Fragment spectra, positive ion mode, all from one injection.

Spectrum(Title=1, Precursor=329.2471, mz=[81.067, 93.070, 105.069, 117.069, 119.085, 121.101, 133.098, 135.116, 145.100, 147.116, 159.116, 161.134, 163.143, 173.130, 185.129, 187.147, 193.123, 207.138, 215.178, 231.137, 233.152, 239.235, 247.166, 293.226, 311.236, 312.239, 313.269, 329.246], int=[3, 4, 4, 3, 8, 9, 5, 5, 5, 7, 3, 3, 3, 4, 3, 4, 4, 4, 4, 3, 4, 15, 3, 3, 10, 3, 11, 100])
Ion formula C22H33O2+; adduct and structure open. Retention time: 6.9 min.
Peak assignments: 93.070 C7H9+; 105.069 C8H9+; 117.069 C9H9+; 119.085 C9H11+; 121.101 C9H13+; 135.116 C10H15+; 145.100 C11H13+; 147.116 C11H15+; 159.116 C12H15+; 187.147 C14H19+; 193.123 C12H17O2+; 207.138 C13H19O2+; 215.178 C16H23+; 231.137 C15H19O2+ loss of C7H14; 233.152 C15H21O2+ loss of C7H12; 293.226 C22H29+ loss of 2 H2O; 311.236 C22H31O+ loss of H2O; 329.246 C22H33O2+ (precursor)

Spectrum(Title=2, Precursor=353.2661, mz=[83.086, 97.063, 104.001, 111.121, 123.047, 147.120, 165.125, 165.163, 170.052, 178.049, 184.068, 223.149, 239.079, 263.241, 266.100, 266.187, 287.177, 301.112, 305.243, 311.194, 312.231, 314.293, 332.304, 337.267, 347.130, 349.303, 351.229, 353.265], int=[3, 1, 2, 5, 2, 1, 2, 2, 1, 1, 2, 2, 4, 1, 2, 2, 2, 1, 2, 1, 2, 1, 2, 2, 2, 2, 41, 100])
Best ion formula, uncertain: C21H37O4+. This scan alone may not settle the call. Retention time: 6.9 min.

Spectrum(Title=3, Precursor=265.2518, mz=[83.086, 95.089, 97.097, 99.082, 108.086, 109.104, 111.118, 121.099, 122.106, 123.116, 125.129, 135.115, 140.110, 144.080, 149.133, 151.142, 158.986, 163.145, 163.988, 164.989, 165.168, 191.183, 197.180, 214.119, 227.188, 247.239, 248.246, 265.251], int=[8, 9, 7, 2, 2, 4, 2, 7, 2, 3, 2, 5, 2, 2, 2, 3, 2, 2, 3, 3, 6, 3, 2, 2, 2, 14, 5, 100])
Ion formula C18H33O+; adduct and structure open. Retention time: 7.0 min.

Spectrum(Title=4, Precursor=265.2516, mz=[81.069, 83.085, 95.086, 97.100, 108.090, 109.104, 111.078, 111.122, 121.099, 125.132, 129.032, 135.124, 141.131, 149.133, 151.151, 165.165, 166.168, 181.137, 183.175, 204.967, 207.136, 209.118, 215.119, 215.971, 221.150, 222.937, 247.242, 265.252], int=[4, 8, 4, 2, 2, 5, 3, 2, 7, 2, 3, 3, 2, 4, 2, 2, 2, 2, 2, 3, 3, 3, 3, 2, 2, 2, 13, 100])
Ion formula C18H33O+; adduct and structure open. This scan alone may not settle the call. Retention time: 7.0 min.

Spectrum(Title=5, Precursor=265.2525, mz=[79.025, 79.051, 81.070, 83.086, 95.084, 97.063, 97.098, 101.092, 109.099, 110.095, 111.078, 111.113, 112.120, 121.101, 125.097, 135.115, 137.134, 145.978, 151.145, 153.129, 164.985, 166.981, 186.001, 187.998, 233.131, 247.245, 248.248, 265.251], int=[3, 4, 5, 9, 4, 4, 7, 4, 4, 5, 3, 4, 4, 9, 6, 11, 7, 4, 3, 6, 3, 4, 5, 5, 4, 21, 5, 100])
Ion formula C18H33O+; adduct and structure open. Retention time: 7.0 min.

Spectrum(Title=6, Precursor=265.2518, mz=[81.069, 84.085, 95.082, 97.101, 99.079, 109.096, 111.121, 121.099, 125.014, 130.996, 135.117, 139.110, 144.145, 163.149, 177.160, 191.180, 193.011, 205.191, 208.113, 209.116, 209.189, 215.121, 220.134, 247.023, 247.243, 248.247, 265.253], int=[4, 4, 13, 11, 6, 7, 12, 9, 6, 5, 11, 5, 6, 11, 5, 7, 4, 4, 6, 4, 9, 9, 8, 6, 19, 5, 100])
Ion formula C18H33O+; adduct and structure open. Retention time: 7.0 min.

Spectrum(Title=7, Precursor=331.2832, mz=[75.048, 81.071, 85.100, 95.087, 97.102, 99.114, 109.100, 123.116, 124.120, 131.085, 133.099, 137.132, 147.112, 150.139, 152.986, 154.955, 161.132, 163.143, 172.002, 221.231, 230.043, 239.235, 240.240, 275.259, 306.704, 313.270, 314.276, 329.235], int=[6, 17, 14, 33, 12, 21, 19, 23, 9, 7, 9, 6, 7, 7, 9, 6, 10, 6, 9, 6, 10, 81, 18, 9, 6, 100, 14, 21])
Likely formula C19H38O4 ([M+H]+, ion C19H39O4+). Retention time: 7.0 min.

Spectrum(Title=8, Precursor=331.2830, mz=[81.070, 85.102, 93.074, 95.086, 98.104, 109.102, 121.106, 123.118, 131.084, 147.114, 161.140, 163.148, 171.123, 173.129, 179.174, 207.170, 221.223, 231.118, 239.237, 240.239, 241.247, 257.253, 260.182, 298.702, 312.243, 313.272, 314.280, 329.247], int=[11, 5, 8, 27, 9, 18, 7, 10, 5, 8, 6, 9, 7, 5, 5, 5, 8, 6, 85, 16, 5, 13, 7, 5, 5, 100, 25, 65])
Likely formula C19H38O4 ([M+H]+, ion C19H39O4+). This scan alone may not settle the call. Retention time: 7.1 min.
Peak assignments: 81.070 C6H9+; 85.102 C6H13+; 95.086 C7H11+; 163.148 C12H19+; 239.237 C16H31O+ loss of C3H8O3; 313.272 C19H37O3+ loss of H2O

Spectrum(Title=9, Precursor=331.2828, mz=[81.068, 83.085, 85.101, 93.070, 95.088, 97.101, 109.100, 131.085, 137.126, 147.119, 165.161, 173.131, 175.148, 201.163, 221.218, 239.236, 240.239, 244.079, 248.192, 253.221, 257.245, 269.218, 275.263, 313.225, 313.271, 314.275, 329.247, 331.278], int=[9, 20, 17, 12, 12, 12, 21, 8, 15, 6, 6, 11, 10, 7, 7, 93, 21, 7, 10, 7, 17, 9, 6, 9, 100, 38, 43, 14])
A weak lead: MG 16:0, C19H38O4, [M+H]+. Retention time: 7.1 min.
Peak assignments: 83.085 C6H11+; 85.101 C6H13+; 93.070 C7H9+; 97.101 C7H13+; 109.100 C8H13+; 131.085 C10H11+; 173.131 C13H17+; 175.148 C13H19+; 239.236 C16H31O+ loss of C3H8O3; 257.245 C16H33O2+ loss of C3H6O2; 313.271 C19H37O3+ loss of H2O

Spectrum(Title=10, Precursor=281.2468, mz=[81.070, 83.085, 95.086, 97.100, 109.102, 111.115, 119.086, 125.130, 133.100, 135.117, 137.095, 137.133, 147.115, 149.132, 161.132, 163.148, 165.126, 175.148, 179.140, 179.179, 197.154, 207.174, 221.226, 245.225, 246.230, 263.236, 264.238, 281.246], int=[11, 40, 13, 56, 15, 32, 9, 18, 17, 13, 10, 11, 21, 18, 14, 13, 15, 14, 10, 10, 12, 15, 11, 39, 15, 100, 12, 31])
Likely formula C18H32O2 ([M+H]+, ion C18H33O2+). Retention time: 7.1 min.
Peak assignments: 81.070 C6H9+; 83.085 C6H11+; 95.086 C7H11+; 97.100 C7H13+; 109.102 C8H13+; 119.086 C9H11+; 133.100 C10H13+; 135.117 C10H15+; 137.095 C9H13O+; 147.115 C11H15+; 149.132 C11H17+; 163.148 C12H19+; 165.126 C11H17O+; 179.179 C13H23+; 197.154 C12H21O2+ loss of C6H12; 207.174 C14H23O+ loss of C4H10O; 221.226 C16H29+ loss of C2H4O2; 245.225 C18H29+ loss of 2 H2O; 263.236 C18H31O+ loss of H2O; 281.246 C18H33O2+ (precursor)

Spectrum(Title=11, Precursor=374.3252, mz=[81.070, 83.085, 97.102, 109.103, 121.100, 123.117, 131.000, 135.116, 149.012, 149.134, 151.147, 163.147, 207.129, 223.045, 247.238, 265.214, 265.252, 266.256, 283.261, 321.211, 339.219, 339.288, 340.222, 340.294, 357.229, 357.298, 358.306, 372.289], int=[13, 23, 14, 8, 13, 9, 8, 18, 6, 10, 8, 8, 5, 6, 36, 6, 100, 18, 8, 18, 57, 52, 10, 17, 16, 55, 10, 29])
Probably MG 18:1, C21H40O4, as [M+NH4]+. Retention time: 7.2 min.
Peak assignments: 81.070 C6H9+; 83.085 C6H11+; 97.102 C7H13+; 121.100 C9H13+; 123.117 C9H15+; 135.116 C10H15+; 151.147 C11H19+; 163.147 C12H19+; 265.252 C18H33O+; 283.261 C18H35O2+ loss of C3H9NO2; 339.288 C21H39O3+ loss of H2O + NH3; 357.298 C21H41O4+ loss of NH3

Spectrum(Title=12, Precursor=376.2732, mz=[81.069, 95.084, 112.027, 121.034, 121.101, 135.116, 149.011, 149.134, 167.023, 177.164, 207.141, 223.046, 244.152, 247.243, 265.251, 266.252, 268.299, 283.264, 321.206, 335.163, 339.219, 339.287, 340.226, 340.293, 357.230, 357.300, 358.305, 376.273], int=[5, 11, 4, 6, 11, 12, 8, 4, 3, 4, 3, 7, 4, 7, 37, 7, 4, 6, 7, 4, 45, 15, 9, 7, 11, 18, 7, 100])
Fragments with one fitting formula: 135.116 C10H15+, 121.101 C9H13+. No confident formula. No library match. Retention time: 7.2 min.

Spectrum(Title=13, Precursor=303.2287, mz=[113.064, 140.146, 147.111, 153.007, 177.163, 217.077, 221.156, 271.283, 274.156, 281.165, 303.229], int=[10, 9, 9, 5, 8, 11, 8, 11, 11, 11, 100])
Ion formula C18H32NaO2+; adduct and structure open. Another ion of the same compound would help confirm this. Retention time: 7.2 min.

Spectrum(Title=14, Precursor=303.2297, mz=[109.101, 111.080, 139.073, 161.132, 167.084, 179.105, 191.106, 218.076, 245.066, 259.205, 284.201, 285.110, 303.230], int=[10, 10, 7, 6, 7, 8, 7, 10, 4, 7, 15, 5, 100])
Best ion formula, uncertain: C18H32NaO2+. Another ion of the same compound would help confirm this. Retention time: 7.2 min.

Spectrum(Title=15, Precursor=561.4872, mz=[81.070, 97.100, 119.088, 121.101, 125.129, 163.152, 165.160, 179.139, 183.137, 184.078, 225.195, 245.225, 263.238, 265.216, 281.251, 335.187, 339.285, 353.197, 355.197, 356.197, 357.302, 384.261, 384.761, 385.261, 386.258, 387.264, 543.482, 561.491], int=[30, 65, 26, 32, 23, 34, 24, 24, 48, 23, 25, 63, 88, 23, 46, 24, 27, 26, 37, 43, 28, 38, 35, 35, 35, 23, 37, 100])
Fragments with one fitting formula: 121.101 C9H13+, 97.100 C7H13+, 81.070 C6H9+. No confident formula. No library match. Retention time: 7.2 min.

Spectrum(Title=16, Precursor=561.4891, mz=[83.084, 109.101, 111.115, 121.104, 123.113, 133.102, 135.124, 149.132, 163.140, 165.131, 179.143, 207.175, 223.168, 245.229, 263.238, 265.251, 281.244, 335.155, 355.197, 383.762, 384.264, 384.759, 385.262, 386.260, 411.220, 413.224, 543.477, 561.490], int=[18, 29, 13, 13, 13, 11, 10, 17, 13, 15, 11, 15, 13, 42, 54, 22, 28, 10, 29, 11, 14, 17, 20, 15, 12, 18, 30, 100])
Precursor loses H2O to 543.477. Fragments with one fitting formula: 149.132 C11H17+, 109.101 C8H13+, 83.084 C6H11+. No confident formula. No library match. Retention time: 7.3 min.

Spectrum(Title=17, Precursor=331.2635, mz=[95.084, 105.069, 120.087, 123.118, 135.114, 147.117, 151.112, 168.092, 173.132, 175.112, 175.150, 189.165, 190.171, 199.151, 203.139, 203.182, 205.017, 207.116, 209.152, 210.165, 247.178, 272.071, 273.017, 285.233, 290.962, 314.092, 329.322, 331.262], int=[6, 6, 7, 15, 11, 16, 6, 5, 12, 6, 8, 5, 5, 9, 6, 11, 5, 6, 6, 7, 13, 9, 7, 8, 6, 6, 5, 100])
Best ion formula, uncertain: C22H35O2+. Retention time: 7.3 min.

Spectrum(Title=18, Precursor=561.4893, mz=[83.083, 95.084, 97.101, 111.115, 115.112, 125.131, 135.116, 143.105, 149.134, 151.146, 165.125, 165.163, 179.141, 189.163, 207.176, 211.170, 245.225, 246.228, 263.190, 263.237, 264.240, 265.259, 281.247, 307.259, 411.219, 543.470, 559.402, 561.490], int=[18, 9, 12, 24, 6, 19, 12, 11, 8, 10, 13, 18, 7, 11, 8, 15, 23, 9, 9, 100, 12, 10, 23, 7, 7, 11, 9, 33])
Ion formula C36H65O4+; adduct and structure open. This scan alone may not settle the call. Retention time: 7.3 min.
Peak assignments: 97.101 C7H13+; 111.115 C8H15+; 115.112 C7H15O+; 135.116 C10H15+; 151.146 C11H19+; 165.163 C12H21+; 189.163 C14H21+; 245.225 C18H29+; 263.237 C18H31O+; 281.247 C18H33O2+; 561.490 C36H65O4+ (precursor)

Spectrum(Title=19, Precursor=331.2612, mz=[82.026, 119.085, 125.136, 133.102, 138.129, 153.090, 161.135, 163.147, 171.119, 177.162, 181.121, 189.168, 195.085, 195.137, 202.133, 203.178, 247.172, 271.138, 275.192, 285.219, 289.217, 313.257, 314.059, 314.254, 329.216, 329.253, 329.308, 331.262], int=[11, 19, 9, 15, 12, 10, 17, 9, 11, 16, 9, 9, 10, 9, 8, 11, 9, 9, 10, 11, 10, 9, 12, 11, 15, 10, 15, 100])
Best ion formula, uncertain: C22H35O2+. Retention time: 7.3 min.

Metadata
Source: Mus musculus
Instrument: maXis
Health: autism spectrum disorder model
Study: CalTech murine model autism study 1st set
